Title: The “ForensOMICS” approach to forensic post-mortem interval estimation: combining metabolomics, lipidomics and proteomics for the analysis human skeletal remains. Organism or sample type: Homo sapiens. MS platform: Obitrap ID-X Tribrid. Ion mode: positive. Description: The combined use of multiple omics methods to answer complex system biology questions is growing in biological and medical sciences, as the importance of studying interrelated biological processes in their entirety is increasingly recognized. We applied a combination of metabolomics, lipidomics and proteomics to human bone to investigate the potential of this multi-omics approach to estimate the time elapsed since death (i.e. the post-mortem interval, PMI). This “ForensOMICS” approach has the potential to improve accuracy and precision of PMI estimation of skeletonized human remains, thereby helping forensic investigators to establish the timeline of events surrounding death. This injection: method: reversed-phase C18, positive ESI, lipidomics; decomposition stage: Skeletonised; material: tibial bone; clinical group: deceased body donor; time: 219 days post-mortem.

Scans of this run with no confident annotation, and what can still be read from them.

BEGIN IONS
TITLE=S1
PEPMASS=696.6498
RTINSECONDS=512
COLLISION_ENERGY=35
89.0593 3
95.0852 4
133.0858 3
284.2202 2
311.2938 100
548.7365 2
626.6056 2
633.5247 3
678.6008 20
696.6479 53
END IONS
Ion formula probably C43H86NO5+.
Chance of each structure: 2-hydroxyethyl-methyl-bis(2-octadecanoyloxyethyl)azanium, CCCCCCCCCCCCCCCCCC(=O)OCC[N+](C)(CCO)CCOC(=O)CCCCCCCCCCCCCCCCC as [M]+, p=0.43; CCCCCCCCCCCCCCCCCC(=O)OCCN(CCCO)CCOC(=O)CCCCCCCCCCCCCCCCC as [M+H]+, p=0.05; something else, p=0.52
Peaks: 95.0852 = C7H11+; 311.2938 = C20H39O2+; 696.6479 = C43H86NO5+ precursor

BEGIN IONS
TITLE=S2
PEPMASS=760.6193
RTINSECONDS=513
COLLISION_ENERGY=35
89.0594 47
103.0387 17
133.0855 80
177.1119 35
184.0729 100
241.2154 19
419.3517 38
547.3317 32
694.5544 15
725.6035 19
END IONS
Low-mass fragments fit 103.0387 C4H7O3+, 89.0594 C4H9O2+. The spectrum may be mixed.

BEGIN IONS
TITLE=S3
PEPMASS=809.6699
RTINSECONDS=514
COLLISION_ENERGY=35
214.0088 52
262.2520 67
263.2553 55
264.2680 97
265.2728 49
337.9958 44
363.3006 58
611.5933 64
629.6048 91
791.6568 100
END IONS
Ion formula probably C48H90NO8+. The selected precursor is its M+1 isotope peak.

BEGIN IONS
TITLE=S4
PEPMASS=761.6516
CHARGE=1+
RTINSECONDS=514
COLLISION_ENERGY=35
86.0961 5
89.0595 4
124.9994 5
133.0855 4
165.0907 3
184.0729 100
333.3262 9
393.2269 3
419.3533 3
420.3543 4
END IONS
Likely the lipid SM 38:0;O2 (C43H89N2O6P, [M+H]+). The spectrum may be mixed.
Peaks: 86.0961 = C5H12N+; 124.9994 = C2H6O4P+; 184.0729 = C5H15NO4P+

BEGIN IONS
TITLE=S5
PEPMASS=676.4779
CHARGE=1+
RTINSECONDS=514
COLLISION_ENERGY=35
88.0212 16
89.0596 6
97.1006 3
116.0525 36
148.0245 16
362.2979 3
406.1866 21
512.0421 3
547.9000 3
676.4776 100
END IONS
Low-mass fragments fit 97.1006 C7H13+, 89.0596 C4H9O2+.

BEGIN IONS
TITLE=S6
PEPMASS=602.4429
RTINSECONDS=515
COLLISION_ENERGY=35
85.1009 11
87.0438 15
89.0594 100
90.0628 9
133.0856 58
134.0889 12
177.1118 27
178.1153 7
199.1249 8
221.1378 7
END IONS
Low-mass fragments fit 89.0594 C4H9O2+, 87.0438 C4H7O2+, 85.1009 C6H13+. The spectrum may be mixed.

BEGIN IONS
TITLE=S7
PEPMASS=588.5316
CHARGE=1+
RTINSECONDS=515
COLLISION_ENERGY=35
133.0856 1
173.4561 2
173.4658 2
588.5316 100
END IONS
Composition C36H71NNaO3+; not identified further. Another ion of the same compound would help confirm this.

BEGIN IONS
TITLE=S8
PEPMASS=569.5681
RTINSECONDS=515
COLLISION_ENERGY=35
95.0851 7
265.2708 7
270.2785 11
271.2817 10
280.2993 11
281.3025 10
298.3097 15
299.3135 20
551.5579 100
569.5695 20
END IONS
Mass differences fit H2O to 551.5579. Low-mass fragments fit 95.0851 C7H11+.

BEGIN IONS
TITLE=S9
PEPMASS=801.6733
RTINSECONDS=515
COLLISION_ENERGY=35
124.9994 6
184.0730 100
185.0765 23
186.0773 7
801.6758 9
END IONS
Likely the lipid SM 41:2;O2 (C46H91N2O6P, [M+H]+). The selected precursor is its M+2 isotope peak.

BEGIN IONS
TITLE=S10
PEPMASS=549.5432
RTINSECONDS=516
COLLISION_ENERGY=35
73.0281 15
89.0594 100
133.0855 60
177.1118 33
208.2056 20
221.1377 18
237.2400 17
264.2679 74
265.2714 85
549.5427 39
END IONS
Tentatively the lipid Cer 36:1;O2 (C36H71NO3, [M+H-H2O]+). The selected precursor is its M+1 isotope peak. The spectrum may be mixed.

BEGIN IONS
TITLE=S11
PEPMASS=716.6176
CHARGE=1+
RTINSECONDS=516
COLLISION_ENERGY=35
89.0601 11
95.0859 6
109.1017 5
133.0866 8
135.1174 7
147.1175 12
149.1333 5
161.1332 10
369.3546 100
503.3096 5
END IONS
Low-mass fragments fit 95.0859 C7H11+, 89.0601 C4H9O2+.

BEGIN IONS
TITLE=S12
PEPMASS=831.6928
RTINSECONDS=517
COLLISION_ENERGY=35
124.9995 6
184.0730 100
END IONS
Ion C47H96N2O7P+, likely [M+H]+ of C47H95N2O7P; structure open.
Peaks: 124.9995 = C2H6O4P+; 184.0730 = C5H15NO4P+

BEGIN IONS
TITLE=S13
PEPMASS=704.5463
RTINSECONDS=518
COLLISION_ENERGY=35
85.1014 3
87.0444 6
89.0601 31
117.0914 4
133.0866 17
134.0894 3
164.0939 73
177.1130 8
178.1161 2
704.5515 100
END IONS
Low-mass fragments fit 89.0601 C4H9O2+, 87.0444 C4H7O2+. The spectrum may be mixed.

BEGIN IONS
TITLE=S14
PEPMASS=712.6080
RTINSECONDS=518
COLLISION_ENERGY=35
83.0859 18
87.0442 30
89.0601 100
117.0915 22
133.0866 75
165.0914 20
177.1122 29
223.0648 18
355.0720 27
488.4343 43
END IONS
Ion formula probably C42H82NO7+.

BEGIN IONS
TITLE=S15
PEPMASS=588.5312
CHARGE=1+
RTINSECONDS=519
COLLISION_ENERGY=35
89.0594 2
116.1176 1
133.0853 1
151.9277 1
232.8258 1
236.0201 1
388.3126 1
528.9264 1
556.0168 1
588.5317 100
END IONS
Composition C36H71NNaO3+; not identified further. Another ion of the same compound would help confirm this.

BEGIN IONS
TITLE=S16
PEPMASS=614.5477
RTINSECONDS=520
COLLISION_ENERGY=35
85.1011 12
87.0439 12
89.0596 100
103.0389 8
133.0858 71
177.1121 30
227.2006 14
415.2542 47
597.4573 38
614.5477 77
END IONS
Likely the lipid Cer 38:2;O2 (C38H73NO3, [M+Na]+). Another ion of the same compound would help confirm this. The spectrum may be mixed.
Peaks: 85.1011 = C6H13+; 87.0439 = C4H7O2+; 103.0389 = C4H7O3+; 227.2006 = C14H27O2+; 614.5477 = C38H73NNaO3+ precursor

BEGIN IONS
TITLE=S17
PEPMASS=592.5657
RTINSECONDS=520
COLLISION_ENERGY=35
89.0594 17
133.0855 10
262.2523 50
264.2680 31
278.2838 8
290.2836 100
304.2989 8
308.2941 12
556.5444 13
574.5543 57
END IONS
Ion C38H74NO3+, likely [M+H]+ of C38H73NO3; structure open. The spectrum may be mixed.
Peaks: 262.2523 = C18H32N+; 264.2680 = C18H34N+; 278.2838 = C19H36N+; 290.2836 = C20H36N+; 304.2989 = C21H38N+; 308.2941 = C20H38NO+; 556.5444 = C38H70NO+ loss of 2 H2O; 574.5543 = C38H72NO2+ loss of H2O

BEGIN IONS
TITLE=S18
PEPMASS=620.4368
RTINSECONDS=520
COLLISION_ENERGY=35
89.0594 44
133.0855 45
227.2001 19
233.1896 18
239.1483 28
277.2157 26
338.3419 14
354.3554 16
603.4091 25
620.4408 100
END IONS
Mass differences fit NH3 to 603.4091. Low-mass fragments fit 89.0594 C4H9O2+.

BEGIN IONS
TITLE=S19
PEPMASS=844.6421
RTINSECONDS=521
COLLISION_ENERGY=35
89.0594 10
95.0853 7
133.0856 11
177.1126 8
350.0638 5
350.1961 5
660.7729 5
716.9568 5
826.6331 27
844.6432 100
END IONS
Low-mass fragments fit 95.0853 C7H11+, 89.0594 C4H9O2+. The spectrum may be mixed.

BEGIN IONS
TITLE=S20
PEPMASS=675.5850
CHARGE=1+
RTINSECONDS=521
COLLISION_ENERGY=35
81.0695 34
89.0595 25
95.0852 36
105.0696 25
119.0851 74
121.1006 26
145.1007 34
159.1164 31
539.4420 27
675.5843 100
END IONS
Low-mass fragments fit 159.1164 C12H15+, 145.1007 C11H13+, 121.1006 C9H13+, 119.0851 C9H11+, 105.0696 C8H9+, 95.0852 C7H11+, 89.0595 C4H9O2+, 81.0695 C6H9+.

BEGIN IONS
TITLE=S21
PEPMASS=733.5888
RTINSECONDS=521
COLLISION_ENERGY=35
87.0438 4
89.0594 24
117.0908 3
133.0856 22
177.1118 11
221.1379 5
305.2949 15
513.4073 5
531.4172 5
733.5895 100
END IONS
Low-mass fragments fit 117.0908 C6H13O2+, 89.0594 C4H9O2+, 87.0438 C4H7O2+. The spectrum may be mixed.

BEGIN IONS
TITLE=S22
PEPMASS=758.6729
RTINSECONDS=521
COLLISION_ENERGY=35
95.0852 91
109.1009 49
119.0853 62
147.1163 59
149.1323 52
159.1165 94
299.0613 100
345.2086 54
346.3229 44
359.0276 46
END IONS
Low-mass fragments fit 159.1165 C12H15+, 149.1323 C11H17+, 147.1163 C11H15+, 119.0853 C9H11+, 109.1009 C8H13+, 95.0852 C7H11+.

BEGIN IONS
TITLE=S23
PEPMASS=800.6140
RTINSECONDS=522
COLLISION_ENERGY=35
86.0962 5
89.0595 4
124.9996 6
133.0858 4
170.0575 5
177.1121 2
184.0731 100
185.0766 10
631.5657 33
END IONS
[M+H]+ of C45H86NO8P; a weak lead is CCCCCC=CCC=CCCCCCCCC(=O)OC(COC(=O)CCCCCCCCCCCCCCCCCCC)COP(=O)(O)OCCN(C)C or something close to it. The spectrum may be mixed.
Peaks: 86.0962 = C5H12N+; 124.9996 = C2H6O4P+; 170.0575 = C4H13NO4P+; 184.0731 = C5H15NO4P+; 631.5657 = C41H75O4+ loss of C4H12NO4P

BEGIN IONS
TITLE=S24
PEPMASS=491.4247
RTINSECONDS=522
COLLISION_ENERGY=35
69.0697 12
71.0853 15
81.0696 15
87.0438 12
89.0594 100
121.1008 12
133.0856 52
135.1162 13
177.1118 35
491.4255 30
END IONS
Low-mass fragments fit 135.1162 C10H15+, 121.1008 C9H13+, 89.0594 C4H9O2+, 87.0438 C4H7O2+, 81.0696 C6H9+, 71.0853 C5H11+, 69.0697 C5H9+. The spectrum may be mixed.

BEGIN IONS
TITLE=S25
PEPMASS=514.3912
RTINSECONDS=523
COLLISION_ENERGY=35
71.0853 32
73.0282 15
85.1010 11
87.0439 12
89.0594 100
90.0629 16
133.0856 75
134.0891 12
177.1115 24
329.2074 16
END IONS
Low-mass fragments fit 89.0594 C4H9O2+, 87.0439 C4H7O2+, 85.1010 C6H13+, 73.0282 C3H5O2+, 71.0853 C5H11+.

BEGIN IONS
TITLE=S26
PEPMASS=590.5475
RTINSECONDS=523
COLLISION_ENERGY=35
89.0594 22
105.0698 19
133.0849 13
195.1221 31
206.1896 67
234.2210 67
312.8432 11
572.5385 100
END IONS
Composition C36H73NNaO3+; not identified further. Another ion of the same compound would help confirm this.
Peaks: 105.0698 = C8H9+; 206.1896 = C14H24N+; 234.2210 = C16H28N+

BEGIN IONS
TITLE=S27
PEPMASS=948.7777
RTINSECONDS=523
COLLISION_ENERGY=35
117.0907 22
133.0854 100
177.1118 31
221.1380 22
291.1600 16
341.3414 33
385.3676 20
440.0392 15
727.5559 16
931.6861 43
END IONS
Ion formula probably C57H104NO9+. The spectrum may be mixed.

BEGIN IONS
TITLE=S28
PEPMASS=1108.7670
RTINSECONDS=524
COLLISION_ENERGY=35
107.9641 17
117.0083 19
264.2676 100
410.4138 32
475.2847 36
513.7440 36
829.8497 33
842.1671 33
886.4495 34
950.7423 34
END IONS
Composition C58H110NO18+; not identified further. A better scan would help confirm this.

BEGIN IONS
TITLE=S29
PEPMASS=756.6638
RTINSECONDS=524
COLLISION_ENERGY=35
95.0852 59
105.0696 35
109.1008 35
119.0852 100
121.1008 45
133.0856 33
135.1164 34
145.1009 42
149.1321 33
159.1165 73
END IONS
Ion formula probably C52H86NO2+.
Peaks: 95.0852 = C7H11+; 105.0696 = C8H9+; 109.1008 = C8H13+; 119.0852 = C9H11+; 121.1008 = C9H13+; 135.1164 = C10H15+; 145.1009 = C11H13+; 149.1321 = C11H17+; 159.1165 = C12H15+

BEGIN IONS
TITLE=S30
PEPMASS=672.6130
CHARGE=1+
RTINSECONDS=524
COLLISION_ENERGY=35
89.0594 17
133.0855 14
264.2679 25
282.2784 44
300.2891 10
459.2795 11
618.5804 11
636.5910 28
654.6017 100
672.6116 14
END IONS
Tentatively the lipid Cer 40:0;O5 (C40H81NO6, [M+H]+).
Peaks: 264.2679 = C18H34N+; 282.2784 = C18H36NO+; 300.2891 = C18H38NO2+; 618.5804 = C40H76NO3+ loss of 3 H2O; 636.5910 = C40H78NO4+ loss of 2 H2O; 654.6017 = C40H80NO5+ loss of H2O; 672.6116 = C40H82NO6+ precursor

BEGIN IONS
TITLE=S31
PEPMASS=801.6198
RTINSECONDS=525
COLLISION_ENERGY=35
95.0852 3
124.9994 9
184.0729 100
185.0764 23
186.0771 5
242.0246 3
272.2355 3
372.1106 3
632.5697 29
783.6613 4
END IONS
[M+H]+ of C45H86NO8P; a weak lead is CCCCCC=CCC=CCCCCCCCC(=O)OC(COC(=O)CCCCCCCCCCCCCCCCCCC)COP(=O)(O)OCCN(C)C or something close to it. Likely class: Glycerophospholipids. The selected precursor is its M+1 isotope peak. The spectrum may be mixed.

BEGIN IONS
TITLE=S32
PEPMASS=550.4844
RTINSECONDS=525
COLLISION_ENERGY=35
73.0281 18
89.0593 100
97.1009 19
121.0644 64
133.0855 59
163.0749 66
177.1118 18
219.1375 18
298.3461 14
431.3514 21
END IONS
Ion C34H64NO4+, likely [M+NH4]+ of C34H60O4; structure open.
Peaks: 73.0281 = C3H5O2+; 97.1009 = C7H13+; 121.0644 = C8H9O+; 163.0749 = C10H11O2+; 219.1375 = C14H19O2+; 298.3461 = C20H44N+

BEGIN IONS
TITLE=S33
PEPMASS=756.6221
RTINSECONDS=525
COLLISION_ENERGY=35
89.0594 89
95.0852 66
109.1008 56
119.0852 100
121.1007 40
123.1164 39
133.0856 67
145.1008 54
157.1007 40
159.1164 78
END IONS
Low-mass fragments fit 159.1164 C12H15+, 157.1007 C12H13+, 145.1008 C11H13+, 123.1164 C9H15+, 121.1007 C9H13+, 119.0852 C9H11+, 109.1008 C8H13+, 95.0852 C7H11+, 89.0594 C4H9O2+.

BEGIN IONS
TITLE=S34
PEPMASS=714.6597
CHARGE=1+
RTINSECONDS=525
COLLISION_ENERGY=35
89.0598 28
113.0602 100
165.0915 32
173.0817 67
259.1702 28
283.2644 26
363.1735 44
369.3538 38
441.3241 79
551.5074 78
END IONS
Low-mass fragments fit 173.0817 C9H9N4+, 89.0598 C4H9O2+.
